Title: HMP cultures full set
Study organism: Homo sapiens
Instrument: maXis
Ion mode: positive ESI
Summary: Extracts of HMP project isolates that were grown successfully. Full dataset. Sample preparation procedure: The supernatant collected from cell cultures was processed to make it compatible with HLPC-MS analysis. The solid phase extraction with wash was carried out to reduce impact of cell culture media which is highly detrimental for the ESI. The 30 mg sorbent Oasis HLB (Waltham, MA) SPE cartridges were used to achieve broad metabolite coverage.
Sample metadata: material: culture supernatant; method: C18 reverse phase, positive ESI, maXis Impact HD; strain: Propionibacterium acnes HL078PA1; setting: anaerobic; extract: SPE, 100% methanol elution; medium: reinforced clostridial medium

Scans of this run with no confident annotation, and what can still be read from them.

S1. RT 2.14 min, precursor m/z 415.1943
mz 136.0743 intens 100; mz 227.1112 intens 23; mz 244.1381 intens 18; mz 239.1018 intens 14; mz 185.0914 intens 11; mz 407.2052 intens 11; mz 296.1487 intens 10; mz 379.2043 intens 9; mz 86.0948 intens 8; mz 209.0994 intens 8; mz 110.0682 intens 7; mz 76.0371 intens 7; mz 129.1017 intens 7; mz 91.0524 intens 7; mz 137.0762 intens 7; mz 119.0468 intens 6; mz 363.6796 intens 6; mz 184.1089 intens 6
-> Tentative composition C21H27N4O5+. This scan alone may not settle the call. Estimated probability 0.71.
Peaks: 129.1017 C6H13N2O+; 136.0743 C8H10NO+; 185.0914 C8H13N2O3+; 239.1018 C11H15N2O4+; 296.1487 C15H22NO5+

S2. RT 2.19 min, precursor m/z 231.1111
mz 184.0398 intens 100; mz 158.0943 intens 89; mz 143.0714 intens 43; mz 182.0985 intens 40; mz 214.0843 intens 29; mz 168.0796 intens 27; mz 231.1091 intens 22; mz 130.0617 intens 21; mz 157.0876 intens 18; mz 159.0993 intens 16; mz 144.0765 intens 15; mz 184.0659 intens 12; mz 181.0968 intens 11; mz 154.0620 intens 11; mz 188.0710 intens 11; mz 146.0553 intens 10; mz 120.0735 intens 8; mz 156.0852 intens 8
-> Tentative composition C13H15N2O2+. Much of the strong signal is not assigned to this ion.

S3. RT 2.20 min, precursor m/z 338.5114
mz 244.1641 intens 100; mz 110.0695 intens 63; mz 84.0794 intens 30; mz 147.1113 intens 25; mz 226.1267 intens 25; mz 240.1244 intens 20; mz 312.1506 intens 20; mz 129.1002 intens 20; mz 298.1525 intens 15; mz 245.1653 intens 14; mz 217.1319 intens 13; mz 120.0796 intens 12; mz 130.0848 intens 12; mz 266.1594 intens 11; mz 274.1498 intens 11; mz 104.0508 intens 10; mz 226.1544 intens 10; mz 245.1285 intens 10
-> Fragments with one fitting formula: 84.0794 C5H10N+. Commonly read as 84.0794 (lysine or pipecolate immonium), though other structures fit. No formula scored well. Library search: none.

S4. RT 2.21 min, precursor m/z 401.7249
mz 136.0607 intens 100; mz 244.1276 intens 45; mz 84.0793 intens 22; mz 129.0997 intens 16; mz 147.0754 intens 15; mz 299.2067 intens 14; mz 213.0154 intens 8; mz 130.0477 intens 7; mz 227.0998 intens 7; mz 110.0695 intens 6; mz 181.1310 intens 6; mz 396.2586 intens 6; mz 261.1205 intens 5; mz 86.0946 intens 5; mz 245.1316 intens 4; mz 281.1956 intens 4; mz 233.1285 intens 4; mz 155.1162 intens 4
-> Fragments with one fitting formula: 147.0754 C5H11N2O3+, 84.0793 C5H10N+. Commonly read as 84.0793 (lysine or pipecolate immonium), though other structures fit. No formula scored well. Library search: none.

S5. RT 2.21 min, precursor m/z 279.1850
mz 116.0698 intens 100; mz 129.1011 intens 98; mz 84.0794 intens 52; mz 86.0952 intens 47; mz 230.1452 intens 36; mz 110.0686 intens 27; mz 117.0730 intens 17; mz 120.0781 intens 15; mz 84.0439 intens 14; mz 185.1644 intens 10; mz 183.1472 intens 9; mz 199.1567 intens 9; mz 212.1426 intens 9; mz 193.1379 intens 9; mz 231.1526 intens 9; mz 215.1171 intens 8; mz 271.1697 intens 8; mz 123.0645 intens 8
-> Tentative composition C19H23N2+. This scan alone may not settle the call. Much of the strong signal is not assigned to this ion.

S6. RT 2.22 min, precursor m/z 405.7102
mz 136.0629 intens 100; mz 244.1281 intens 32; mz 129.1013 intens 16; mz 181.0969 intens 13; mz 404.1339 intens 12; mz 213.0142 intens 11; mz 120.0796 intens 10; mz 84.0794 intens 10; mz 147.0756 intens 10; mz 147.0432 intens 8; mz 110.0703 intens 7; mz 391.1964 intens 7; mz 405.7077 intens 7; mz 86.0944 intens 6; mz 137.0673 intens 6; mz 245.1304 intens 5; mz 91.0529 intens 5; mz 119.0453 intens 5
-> Fragments with one fitting formula: 147.0756 C5H11N2O3+, 84.0794 C5H10N+. No formula scored well. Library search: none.

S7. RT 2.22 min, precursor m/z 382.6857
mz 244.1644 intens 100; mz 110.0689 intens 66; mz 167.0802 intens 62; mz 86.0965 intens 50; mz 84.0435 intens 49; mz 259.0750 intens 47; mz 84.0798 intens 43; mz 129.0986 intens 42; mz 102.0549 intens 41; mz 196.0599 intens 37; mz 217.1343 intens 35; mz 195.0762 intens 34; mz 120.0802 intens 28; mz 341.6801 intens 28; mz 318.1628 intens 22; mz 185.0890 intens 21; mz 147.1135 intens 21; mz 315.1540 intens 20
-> Fragments with one fitting formula: 120.0802 C8H10N+, 102.0549 C4H8NO2+, 86.0965 C5H12N+, 84.0798 C5H10N+. Commonly read as 120.0802 (phenylalanine immonium), 86.0965 (leucine or isoleucine immonium), 84.0798 (lysine or pipecolate immonium), though other structures fit. No formula scored well. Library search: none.

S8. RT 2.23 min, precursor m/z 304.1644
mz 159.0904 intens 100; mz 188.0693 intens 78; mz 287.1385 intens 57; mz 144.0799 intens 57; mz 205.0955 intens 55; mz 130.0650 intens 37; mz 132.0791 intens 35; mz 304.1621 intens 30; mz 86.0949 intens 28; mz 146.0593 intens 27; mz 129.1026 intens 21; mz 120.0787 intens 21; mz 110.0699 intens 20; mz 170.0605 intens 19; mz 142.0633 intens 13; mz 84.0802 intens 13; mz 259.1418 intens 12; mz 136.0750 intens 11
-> Tentatively tryptophylvaline, CC(C)C(NC(=O)C(N)Cc1c[nH]c2ccccc12)C(=O)O or a related isomer (C16H21N3O3, [M+H]+). Estimated probability 0.54.
Structure candidates for C16H21N3O3 [M+H]+, most likely first: tryptophylvaline, CC(C)C(NC(=O)C(N)Cc1c[nH]c2ccccc12)C(=O)O 0.54; Val-trp, CC(C)C(N)C(=O)NC(Cc1c[nH]c2ccccc12)C(=O)O 0.11; something else 0.35
Peaks: 84.0802 C5H10N+; 110.0699 C5H8N3+; 129.1026 C6H13N2O+; 130.0650 C9H8N+; 136.0750 C8H10NO+; 144.0799 C10H10N+; 146.0593 C9H8NO+; 159.0904 C10H11N2+; 170.0605 C11H8NO+; 188.0693 C11H10NO2+; 205.0955 C11H13N2O2+ (loss of C5H9NO); 259.1418 C15H19N2O2+ (loss of CH3NO); 287.1385 C16H19N2O3+ (loss of NH3); 304.1621 C16H22N3O3+ precursor

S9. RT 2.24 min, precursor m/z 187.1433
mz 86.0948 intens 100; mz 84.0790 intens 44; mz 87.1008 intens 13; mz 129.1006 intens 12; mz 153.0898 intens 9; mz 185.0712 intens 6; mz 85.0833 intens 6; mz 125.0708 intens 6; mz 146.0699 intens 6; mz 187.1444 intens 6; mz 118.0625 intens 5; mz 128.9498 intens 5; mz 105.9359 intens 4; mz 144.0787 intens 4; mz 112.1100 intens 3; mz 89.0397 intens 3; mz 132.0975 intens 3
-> Ion formula C9H19N2O2+; adduct and structure open. This scan alone may not settle the call. Much of the strong signal is not assigned to this ion.

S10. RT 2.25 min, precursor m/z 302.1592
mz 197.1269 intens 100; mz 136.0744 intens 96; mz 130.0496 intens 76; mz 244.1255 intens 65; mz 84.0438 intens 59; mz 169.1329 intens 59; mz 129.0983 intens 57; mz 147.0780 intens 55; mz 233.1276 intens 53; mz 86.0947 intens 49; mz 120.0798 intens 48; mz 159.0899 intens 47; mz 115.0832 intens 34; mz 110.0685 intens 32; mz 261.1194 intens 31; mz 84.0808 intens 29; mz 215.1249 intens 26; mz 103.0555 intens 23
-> Fragments with one fitting formula: 130.0496 C5H8NO3+, 84.0808 C5H10N+, 84.0438 C4H6NO+. Commonly read as 84.0808 (lysine or pipecolate immonium), 84.0438 (glutamate or glutamine fragment), though other structures fit. No formula scored well. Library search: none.

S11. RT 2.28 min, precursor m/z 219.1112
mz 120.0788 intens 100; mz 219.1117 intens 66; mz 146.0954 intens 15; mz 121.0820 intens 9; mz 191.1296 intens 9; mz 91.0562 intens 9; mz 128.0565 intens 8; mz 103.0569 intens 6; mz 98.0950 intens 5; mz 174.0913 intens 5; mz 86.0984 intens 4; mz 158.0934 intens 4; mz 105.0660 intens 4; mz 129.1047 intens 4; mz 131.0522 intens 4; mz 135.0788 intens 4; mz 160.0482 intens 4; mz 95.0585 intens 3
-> Ion formula C12H15N2O2+; adduct and structure open. This scan alone may not settle the call. Much of the strong signal is not assigned to this ion.

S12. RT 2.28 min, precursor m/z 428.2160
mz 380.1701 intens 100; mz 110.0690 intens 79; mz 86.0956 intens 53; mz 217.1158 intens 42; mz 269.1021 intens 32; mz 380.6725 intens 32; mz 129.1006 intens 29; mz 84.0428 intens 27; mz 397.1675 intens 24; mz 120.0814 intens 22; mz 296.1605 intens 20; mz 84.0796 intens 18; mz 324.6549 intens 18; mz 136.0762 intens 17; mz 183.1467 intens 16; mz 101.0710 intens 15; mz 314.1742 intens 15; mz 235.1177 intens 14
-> Fragments with one fitting formula: 136.0762 C8H10NO+, 120.0814 C8H10N+, 101.0710 C4H9N2O+, 86.0956 C5H12N+, 84.0796 C5H10N+. Commonly read as 136.0762 (tyrosine immonium), 120.0814 (phenylalanine immonium), 86.0956 (leucine or isoleucine immonium), though other structures fit. No formula scored well. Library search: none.

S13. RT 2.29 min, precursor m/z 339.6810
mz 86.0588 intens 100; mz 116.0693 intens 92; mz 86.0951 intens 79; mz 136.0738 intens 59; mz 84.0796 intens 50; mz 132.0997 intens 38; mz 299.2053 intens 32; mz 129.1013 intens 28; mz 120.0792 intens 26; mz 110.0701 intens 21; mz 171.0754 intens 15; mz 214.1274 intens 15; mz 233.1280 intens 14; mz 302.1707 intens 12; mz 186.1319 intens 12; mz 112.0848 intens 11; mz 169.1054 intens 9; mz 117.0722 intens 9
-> Fragments with one fitting formula: 116.0693 C5H10NO2+, 86.0951 C5H12N+, 86.0588 C4H8NO+, 84.0796 C5H10N+. Commonly read as 86.0951 (leucine or isoleucine immonium), 84.0796 (lysine or pipecolate immonium), though other structures fit. No formula scored well. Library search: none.

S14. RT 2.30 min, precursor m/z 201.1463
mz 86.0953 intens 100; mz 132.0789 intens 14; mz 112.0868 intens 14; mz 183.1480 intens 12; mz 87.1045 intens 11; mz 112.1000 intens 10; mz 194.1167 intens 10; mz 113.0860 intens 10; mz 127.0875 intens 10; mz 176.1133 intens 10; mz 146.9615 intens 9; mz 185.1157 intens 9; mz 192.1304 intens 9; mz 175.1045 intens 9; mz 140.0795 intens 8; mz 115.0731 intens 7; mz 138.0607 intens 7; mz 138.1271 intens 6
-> Fragments with one fitting formula: 138.1271 C9H16N+. No formula scored well. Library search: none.

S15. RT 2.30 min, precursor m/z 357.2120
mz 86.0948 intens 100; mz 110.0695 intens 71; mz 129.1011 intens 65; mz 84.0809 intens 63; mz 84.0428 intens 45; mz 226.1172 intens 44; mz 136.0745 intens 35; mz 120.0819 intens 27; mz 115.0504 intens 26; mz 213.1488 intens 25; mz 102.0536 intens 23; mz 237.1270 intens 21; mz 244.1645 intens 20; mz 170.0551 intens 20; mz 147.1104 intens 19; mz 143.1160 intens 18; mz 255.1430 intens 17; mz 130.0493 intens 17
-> Likely formula C16H28N4O5 ([M+H]+, ion C16H29N4O5+). This scan alone may not settle the call. Estimated probability 0.75.
Peaks: 84.0809 C5H10N+; 115.0504 C4H7N2O2+; 129.1011 C6H13N2O+; 130.0493 C5H8NO3+; 136.0745 C8H10NO+; 170.0551 C6H8N3O3+; 213.1488 C12H21O3+; 226.1172 C10H16N3O3+; 237.1270 C15H15N3+•; 244.1645 C11H22N3O3+; 255.1430 C11H19N4O3+

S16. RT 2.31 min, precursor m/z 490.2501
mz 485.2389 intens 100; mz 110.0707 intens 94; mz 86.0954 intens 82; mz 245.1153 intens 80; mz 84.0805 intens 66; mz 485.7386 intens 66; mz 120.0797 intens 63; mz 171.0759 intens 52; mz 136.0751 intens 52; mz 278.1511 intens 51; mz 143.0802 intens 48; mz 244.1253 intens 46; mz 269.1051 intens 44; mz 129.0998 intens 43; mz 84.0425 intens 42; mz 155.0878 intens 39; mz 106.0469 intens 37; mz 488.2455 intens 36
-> Fragments with one fitting formula: 86.0954 C5H12N+, 84.0805 C5H10N+. Commonly read as 86.0954 (leucine or isoleucine immonium), 84.0805 (lysine or pipecolate immonium), though other structures fit. No formula scored well. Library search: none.

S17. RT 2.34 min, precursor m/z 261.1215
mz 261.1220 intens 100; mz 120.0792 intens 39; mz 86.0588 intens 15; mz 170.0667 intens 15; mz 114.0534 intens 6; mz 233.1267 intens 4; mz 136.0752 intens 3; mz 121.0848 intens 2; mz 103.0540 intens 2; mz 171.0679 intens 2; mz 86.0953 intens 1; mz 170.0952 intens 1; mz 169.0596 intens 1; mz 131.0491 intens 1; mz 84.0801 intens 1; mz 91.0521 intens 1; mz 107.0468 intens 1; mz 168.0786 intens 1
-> [M+H]+ of C14H16N2O3, probably cyclo(Phe-4-Hyp), O=C1C(Cc2ccccc2)N=C(O)C2CC(O)CN12. Estimated probability 0.71.
Structure candidates for C14H16N2O3 [M+H]+, most likely first: cyclo(Phe-4-Hyp), O=C1C(Cc2ccccc2)N=C(O)C2CC(O)CN12 0.71; cyclo(-L-Phe-D-6-Hyp), O=C1C(Cc2ccccc2)N=C(O)C2(O)CCCN12 0.10; something else 0.19
Peaks: 86.0588 C4H8NO+; 103.0540 C8H7+; 114.0534 C5H8NO2+; 120.0792 C8H10N+ phenylalanine immonium; 136.0752 C8H10NO+; 233.1267 C13H17N2O2+ (loss of CO); 261.1220 C14H17N2O3+ precursor

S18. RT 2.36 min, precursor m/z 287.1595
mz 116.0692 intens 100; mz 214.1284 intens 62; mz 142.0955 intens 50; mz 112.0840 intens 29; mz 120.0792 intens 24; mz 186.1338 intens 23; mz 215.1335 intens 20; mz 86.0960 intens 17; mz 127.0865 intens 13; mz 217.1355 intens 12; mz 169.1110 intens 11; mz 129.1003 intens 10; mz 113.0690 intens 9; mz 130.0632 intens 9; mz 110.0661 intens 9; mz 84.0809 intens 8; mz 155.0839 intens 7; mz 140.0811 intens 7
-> Fragments with one fitting formula: 116.0692 C5H10NO2+, 86.0960 C5H12N+, 84.0809 C5H10N+. Commonly read as 86.0960 (leucine or isoleucine immonium), though other structures fit. No formula scored well. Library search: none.

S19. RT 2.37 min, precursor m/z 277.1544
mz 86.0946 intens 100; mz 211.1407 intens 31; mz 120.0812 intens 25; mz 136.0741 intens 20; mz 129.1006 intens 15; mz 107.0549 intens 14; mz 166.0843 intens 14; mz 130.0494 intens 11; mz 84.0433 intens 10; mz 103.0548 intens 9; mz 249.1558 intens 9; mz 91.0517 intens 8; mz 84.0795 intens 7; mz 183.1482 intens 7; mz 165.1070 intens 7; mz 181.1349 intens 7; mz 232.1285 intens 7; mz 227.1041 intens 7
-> Tentative composition C15H21N2O3+. Much of the strong signal is not assigned to this ion.

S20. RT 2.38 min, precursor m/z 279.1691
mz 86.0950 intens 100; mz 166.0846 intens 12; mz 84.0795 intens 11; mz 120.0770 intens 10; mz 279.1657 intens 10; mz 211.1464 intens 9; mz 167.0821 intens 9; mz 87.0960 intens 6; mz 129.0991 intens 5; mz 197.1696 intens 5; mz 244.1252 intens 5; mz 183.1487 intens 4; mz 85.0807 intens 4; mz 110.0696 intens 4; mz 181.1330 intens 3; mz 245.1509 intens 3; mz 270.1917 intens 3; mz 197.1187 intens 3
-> Tentatively H-Leu-Phe-OH, CC(C)CC(N)C(=O)NC(Cc1ccccc1)C(=O)O or a related isomer (C15H22N2O3, [M+H]+). Estimated probability 0.56.
Structure candidates for C15H22N2O3 [M+H]+, most likely first: H-Leu-Phe-OH, CC(C)CC(N)C(=O)NC(Cc1ccccc1)C(=O)O 0.08; H-Ile-Phe, CCC(C)C(N)C(=O)NC(Cc1ccccc1)C(=O)O 0.07; something else 0.85
Peaks: 84.0795 C5H10N+; 86.0950 C5H12N+; 166.0846 C9H12NO2+; 167.0821 C8H11N2O2+; 183.1487 C10H19N2O+ (loss of C5H4O2)

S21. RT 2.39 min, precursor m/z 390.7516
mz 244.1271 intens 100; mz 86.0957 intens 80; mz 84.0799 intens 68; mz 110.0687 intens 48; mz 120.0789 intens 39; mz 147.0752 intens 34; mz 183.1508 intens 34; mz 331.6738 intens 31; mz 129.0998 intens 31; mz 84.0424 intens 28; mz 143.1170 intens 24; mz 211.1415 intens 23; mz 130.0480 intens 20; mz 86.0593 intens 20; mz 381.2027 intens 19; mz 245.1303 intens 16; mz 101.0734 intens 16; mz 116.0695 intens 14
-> Fragments with one fitting formula: 147.0752 C5H11N2O3+, 116.0695 C5H10NO2+, 86.0957 C5H12N+, 86.0593 C4H8NO+, 84.0799 C5H10N+. Commonly read as 86.0957 (leucine or isoleucine immonium), 84.0799 (lysine or pipecolate immonium), though other structures fit. No formula scored well. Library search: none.

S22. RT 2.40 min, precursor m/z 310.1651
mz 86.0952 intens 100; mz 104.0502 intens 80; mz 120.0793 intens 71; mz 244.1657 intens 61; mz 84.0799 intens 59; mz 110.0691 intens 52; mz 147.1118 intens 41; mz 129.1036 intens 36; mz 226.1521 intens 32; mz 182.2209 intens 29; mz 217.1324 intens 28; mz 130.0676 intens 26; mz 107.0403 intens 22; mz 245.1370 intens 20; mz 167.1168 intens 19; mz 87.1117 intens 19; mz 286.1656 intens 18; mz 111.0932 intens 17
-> Fragments with one fitting formula: 147.1118 C6H15N2O2+, 104.0502 C7H6N+, 86.0952 C5H12N+, 84.0799 C5H10N+. Commonly read as 86.0952 (leucine or isoleucine immonium), 84.0799 (lysine or pipecolate immonium), though other structures fit. No formula scored well. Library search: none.

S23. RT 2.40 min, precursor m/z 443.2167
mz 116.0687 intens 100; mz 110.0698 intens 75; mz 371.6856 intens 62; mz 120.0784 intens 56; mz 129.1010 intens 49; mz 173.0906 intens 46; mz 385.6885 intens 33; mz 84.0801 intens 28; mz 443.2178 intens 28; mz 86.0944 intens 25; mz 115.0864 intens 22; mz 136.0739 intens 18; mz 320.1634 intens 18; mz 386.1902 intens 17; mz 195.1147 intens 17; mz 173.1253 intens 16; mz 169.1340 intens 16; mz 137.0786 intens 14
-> Fragments with one fitting formula: 169.1340 C9H17N2O+, 115.0864 C5H11N2O+, 84.0801 C5H10N+. Commonly read as 84.0801 (lysine or pipecolate immonium), though other structures fit. No formula scored well. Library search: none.

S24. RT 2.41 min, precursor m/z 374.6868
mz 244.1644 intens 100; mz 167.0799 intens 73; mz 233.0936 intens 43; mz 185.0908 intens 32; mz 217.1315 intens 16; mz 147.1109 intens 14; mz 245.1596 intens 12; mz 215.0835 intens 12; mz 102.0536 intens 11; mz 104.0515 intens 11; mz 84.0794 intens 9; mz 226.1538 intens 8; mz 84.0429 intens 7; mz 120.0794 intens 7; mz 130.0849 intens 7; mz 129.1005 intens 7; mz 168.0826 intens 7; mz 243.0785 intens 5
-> Fragments with one fitting formula: 102.0536 C4H8NO2+, 84.0794 C5H10N+. No formula scored well. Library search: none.

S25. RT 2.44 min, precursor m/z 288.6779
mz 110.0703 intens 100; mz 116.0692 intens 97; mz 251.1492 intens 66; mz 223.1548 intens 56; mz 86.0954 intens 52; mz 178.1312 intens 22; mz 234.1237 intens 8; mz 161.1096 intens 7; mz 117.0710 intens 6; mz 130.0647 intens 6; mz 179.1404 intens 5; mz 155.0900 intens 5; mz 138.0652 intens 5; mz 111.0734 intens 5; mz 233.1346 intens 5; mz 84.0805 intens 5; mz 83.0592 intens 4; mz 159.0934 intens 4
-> Fragments with one fitting formula: 86.0954 C5H12N+. Commonly read as 86.0954 (leucine or isoleucine immonium), though other structures fit. No formula scored well. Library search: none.
